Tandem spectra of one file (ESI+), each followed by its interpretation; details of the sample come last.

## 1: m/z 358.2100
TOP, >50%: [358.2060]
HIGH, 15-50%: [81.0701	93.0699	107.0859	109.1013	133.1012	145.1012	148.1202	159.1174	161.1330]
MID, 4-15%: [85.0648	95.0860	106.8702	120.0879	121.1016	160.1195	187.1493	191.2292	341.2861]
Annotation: By mass alone: 161.1330 C12H17+, 159.1174 C12H15+, 145.1012 C11H13+, 133.1012 C10H13+, 121.1016 C9H13+, 109.1013 C8H13+, 107.0859 C8H11+, 95.0860 C7H11+, 93.0699 C7H9+, 85.0648 C5H9O+, 81.0701 C6H9+. No formula scored well. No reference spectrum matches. Eluted at 4.7 min.

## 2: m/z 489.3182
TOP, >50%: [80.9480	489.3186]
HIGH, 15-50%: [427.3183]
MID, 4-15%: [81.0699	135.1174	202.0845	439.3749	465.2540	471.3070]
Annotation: Ion formula C27H46NaO6+; adduct and structure open. This scan alone may not settle the call. Eluted at 4.7 min.

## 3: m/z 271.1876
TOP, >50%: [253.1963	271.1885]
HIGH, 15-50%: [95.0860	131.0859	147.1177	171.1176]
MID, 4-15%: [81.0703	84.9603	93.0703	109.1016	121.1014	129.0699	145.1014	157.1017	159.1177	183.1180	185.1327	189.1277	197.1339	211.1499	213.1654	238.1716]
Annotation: No formula scored well. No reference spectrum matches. Eluted at 4.7 min.

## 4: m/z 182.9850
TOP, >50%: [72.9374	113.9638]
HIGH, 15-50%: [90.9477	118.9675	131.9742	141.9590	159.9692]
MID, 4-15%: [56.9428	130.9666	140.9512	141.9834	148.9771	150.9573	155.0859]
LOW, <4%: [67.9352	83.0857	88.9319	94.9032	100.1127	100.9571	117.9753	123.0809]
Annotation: Reads as inorganic or metal-containing ion. Eluted at 4.7 min.

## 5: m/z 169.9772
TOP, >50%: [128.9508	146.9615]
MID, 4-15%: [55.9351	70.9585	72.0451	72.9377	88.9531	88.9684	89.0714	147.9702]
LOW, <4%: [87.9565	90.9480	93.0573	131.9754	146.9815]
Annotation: Reads as inorganic or metal-containing ion. Eluted at 4.7 min.

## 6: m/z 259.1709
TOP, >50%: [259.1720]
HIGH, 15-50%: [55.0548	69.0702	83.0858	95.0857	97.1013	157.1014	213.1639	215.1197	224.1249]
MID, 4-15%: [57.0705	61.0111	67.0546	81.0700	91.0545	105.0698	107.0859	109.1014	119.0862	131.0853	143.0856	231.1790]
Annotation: By mass alone: 157.1014 C12H13+, 143.0856 C11H11+, 131.0853 C10H11+, 119.0862 C9H11+, 109.1014 C8H13+, 107.0859 C8H11+, 105.0698 C8H9+, 97.1013 C7H13+, 95.0857 C7H11+, 91.0545 C7H7+, 83.0858 C6H11+, 81.0700 C6H9+, 69.0702 C5H9+, 67.0546 C5H7+, 57.0705 C4H9+, 55.0548 C4H7+. No formula scored well. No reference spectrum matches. Eluted at 4.7 min.

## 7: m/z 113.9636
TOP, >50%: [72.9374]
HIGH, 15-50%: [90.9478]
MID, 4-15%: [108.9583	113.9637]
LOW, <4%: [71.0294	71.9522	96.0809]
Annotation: Probably not a sample metabolite as such: iron adduct ion, FeC2H4NO+. Eluted at 4.7 min.

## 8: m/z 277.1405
TOP, >50%: [121.1012 [C9H13+]	123.0805 [C8H11O+]	231.1745]
HIGH, 15-50%: [81.0702 [C6H9+]	93.0699 [C7H9+]	95.0857 [C7H11+]	97.0650 [C6H9O+]	109.0648 [C7H9O+]	139.1120 [C9H15O+]	173.1325 [C13H17+]	213.1637	224.1244	277.1428 [C14H22NaO4+ precursor]]
MID, 4-15%: [107.0855 [C8H11+]	111.0804 [C7H11O+]	135.1168 [C10H15+]	149.0957 [C10H13O+]	149.1324 [C11H17+]	167.1066 [C10H15O2+]	215.1193	232.1777	259.1704]
Annotation: Ion C14H22NaO4+, likely [M+Na]+ of C14H22O4; structure open. Eluted at 4.7 min.

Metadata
Sample origin: Rattus norvegicus
Mass spectrometer: Q Exactive
Preparation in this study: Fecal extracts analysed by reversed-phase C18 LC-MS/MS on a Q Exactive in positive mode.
This injection: material: feces; setting: normal light-dark cycle; treatment: prebiotic diet
Data set: ONR Primary - Rat - fecal
MassIVE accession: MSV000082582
